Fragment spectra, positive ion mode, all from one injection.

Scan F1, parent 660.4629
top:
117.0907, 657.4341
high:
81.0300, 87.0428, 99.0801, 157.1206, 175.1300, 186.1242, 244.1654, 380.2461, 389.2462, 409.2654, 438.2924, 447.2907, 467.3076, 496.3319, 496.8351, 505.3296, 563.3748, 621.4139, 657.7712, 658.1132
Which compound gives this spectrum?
Small ions: 117.0907 C6H13O2+, 99.0801 C6H11O+, 87.0428 C4H7O2+. Retention time: 601 s.

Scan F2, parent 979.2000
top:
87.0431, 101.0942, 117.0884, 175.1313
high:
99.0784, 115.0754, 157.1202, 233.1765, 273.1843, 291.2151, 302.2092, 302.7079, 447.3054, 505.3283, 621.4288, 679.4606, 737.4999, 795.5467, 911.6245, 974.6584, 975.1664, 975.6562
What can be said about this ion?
Small ions: 115.0754 C6H11O2+, 87.0431 C4H7O2+. Retention time: 604 s.

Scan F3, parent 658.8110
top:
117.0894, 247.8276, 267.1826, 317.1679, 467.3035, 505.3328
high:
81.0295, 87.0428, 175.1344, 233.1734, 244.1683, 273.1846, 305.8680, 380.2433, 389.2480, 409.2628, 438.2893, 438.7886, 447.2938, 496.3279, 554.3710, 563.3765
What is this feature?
Small ions: 87.0428 C4H7O2+. Retention time: 604 s.

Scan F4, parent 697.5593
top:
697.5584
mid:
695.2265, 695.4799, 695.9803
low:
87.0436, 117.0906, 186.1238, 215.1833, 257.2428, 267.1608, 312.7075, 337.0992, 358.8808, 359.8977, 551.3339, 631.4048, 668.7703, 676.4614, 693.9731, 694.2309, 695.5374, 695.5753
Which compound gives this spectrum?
Small ions: 117.0906 C6H13O2+, 87.0436 C4H7O2+. Retention time: 608 s.

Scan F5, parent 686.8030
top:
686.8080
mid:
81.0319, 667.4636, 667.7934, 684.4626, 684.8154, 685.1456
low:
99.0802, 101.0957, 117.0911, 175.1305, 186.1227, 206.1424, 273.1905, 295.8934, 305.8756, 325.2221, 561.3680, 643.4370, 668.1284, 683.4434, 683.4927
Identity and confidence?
Small ions: 117.0911 C6H13O2+, 101.0957 C6H13O+, 99.0802 C6H11O+. Retention time: 608 s.

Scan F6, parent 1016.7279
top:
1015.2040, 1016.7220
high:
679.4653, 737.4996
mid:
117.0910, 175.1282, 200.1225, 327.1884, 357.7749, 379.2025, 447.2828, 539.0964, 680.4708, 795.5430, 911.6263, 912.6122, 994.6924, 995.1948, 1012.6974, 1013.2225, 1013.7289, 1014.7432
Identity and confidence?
Small ions: 117.0910 C6H13O2+. Retention time: 612 s.

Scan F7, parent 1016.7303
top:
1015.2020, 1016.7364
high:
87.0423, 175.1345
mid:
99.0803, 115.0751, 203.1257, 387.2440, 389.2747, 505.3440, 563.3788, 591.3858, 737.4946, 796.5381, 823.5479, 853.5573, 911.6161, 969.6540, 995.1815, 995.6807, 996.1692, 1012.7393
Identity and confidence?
Small ions: 115.0751 C6H11O2+, 99.0803 C6H11O+. Retention time: 613 s.

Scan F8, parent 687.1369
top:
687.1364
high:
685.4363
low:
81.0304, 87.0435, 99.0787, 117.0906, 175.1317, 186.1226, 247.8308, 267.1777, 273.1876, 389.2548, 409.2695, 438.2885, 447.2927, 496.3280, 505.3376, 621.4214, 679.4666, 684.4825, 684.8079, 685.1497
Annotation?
Small ions: 117.0906 C6H13O2+, 87.0435 C4H7O2+. Retention time: 616 s.

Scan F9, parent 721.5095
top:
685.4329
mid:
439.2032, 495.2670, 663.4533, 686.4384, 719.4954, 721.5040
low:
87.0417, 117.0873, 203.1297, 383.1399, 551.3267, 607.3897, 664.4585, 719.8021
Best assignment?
Ion formula probably C44H70N2O4P+. This ion alone may not settle the call. Much of the strong signal is not assigned to this ion. Retention time: 616 s.

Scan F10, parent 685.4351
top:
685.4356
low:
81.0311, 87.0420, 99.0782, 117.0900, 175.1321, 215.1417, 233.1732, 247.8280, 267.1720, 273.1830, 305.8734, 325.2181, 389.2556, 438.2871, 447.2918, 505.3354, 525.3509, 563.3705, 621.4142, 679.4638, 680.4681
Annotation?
Ion formula probably C42H63NaO4P+. This ion alone may not settle the call. Retention time: 616 s.

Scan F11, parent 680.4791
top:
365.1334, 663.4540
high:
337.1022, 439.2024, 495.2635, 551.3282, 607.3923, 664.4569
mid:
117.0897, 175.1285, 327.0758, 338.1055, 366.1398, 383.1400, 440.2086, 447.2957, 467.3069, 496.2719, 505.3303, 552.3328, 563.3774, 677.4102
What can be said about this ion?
Ion formula probably C42H67NO4P+. Retention time: 617 s.

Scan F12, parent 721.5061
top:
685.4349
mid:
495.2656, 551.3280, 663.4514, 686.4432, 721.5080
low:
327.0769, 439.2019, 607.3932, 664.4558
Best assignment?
Ion formula probably C44H70N2O4P+. This ion alone may not settle the call. Much of the strong signal is not assigned to this ion. Retention time: 618 s.

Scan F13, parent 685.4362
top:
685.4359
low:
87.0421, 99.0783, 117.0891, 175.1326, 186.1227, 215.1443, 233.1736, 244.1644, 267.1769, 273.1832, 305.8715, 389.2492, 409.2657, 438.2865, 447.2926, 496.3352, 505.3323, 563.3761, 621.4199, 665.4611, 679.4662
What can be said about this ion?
Ion formula probably C42H63NaO4P+. This ion alone may not settle the call. Retention time: 618 s.

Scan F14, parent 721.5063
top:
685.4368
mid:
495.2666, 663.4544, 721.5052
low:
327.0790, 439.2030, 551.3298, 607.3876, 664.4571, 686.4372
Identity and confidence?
Ion formula probably C44H70N2O4P+. This ion alone may not settle the call. Much of the strong signal is not assigned to this ion. Retention time: 618 s.

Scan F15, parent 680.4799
top:
663.4526 [C42H64O4P+ (loss of NH3)]
high:
495.2655 [C30H40O4P+], 551.3278 [C34H48O4P+], 607.3912 [C38H56O4P+ (loss of C4H11N)], 664.4579
mid:
117.0899, 327.0767 [C18H16O4P+], 337.1032, 365.1364, 383.1404 [C22H24O4P+], 439.2034 [C26H32O4P+], 440.2080, 447.2951, 467.3047, 496.2716, 552.3316, 608.3956 [C38H57O4P+•], 677.4071
low:
267.1755, 389.2519, 438.2854, 665.4633
What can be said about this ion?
[M+NH4]+ of C42H63O4P, probably Tris(2,4-di-tert-butylphenyl)phosphate, CC(C)(C)c1ccc(OP(=O)(Oc2ccc(C(C)(C)C)cc2C(C)(C)C)Oc2ccc(C(C)(C)C)cc2C(C)(C)C)c(C(C)(C)C)c1. Likely class: Organic phosphoric acids and derivatives. Retention time: 619 s.
Candidates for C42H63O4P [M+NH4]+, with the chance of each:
Tris(2,4-di-tert-butylphenyl)phosphate, CC(C)(C)c1ccc(OP(=O)(Oc2ccc(C(C)(C)C)cc2C(C)(C)C)Oc2ccc(C(C)(C)C)cc2C(C)(C)C)c(C(C)(C)C)c1 0.78
something else 0.22

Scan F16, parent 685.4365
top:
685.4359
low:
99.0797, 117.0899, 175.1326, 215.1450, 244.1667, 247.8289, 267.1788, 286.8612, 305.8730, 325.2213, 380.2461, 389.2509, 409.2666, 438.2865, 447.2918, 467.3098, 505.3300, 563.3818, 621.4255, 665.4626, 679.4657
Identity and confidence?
Ion formula probably C42H63NaO4P+. This ion alone may not settle the call. Retention time: 619 s.

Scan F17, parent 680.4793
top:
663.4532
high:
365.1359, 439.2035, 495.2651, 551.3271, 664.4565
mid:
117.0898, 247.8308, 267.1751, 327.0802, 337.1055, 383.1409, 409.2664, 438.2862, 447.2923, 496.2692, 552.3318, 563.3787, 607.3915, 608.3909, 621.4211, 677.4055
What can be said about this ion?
[M+NH4]+ of C42H63O4P, probably Tris(2,4-di-tert-butylphenyl)phosphate, CC(C)(C)c1ccc(OP(=O)(Oc2ccc(C(C)(C)C)cc2C(C)(C)C)Oc2ccc(C(C)(C)C)cc2C(C)(C)C)c(C(C)(C)C)c1. Retention time: 619 s.

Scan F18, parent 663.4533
top:
495.2671, 663.4545 [C42H64O4P+ (precursor)]
high:
383.1380 [C22H24O4P+], 439.2031 [C26H32O4P+], 496.2681, 551.3271 [C34H48O4P+], 607.3903 [C38H56O4P+ (loss of C4H8)]
mid:
251.0500, 327.0757 [C18H16O4P+], 440.2166, 552.3365 [C34H49O4P+•], 608.3928 [C38H57O4P+•], 661.4511
low:
147.1169 [C11H15+], 286.8495, 307.1105 [C23H15O+], 328.0866, 384.1477, 552.2781, 609.4066 [C38H58O4P+ (loss of C4H6)], 661.5287, 661.9493
Best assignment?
[M+H]+ of C42H63O4P; best candidate, uncertain: Tris(2,4-di-tert-butylphenyl)phosphate, CC(C)(C)c1ccc(OP(=O)(Oc2ccc(C(C)(C)C)cc2C(C)(C)C)Oc2ccc(C(C)(C)C)cc2C(C)(C)C)c(C(C)(C)C)c1. Likely class: Organic phosphoric acids and derivatives. Retention time: 619 s.
Candidates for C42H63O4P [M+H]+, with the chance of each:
Tris(2,4-di-tert-butylphenyl)phosphate, CC(C)(C)c1ccc(OP(=O)(Oc2ccc(C(C)(C)C)cc2C(C)(C)C)Oc2ccc(C(C)(C)C)cc2C(C)(C)C)c(C(C)(C)C)c1 0.63
something else 0.37

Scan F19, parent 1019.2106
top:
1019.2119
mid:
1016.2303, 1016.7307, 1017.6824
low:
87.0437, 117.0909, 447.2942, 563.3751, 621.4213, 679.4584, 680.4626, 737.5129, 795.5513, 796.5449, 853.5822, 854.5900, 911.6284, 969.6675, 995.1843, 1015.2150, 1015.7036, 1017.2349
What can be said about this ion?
Small ions: 117.0909 C6H13O2+, 87.0437 C4H7O2+. Retention time: 619 s.

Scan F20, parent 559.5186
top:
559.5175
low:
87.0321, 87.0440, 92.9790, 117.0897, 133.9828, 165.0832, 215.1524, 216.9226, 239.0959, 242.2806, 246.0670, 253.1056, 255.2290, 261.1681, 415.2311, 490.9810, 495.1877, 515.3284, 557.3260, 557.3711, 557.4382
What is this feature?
The ion is C34H68N2NaO2+. This ion alone may not settle the call. Retention time: 626 s.

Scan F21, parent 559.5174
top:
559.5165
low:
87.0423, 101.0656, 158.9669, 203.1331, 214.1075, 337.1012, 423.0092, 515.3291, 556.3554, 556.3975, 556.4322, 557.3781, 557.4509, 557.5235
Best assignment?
The ion is C34H68N2NaO2+. This ion alone may not settle the call. Retention time: 626 s.

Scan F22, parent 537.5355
top:
282.2788 [C18H36NO+]
high:
537.5342 [C34H69N2O2+ (precursor)]
mid:
281.2954, 283.2828, 299.3061
low:
300.3077
What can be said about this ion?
[M+H]+ of C34H68N2O2; a weak lead is N-[2-(hexadecanoylamino)ethyl]hexadecanamide, CCCCCCCCCCCCCCCC(=O)NCCNC(=O)CCCCCCCCCCCCCCC or something close to it. A better scan would help confirm this. Retention time: 627 s.
Candidates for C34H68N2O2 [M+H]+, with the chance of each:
N-[2-(hexadecanoylamino)ethyl]hexadecanamide, CCCCCCCCCCCCCCCC(=O)NCCNC(=O)CCCCCCCCCCCCCCC 0.70
something else 0.30

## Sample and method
Source: Homo sapiens
Instrument: maXis
Preparation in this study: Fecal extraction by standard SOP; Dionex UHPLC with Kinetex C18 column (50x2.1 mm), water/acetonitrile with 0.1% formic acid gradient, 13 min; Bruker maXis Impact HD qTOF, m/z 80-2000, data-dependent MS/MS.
This injection: material: feces
Data set: Danone fermentation study
Repository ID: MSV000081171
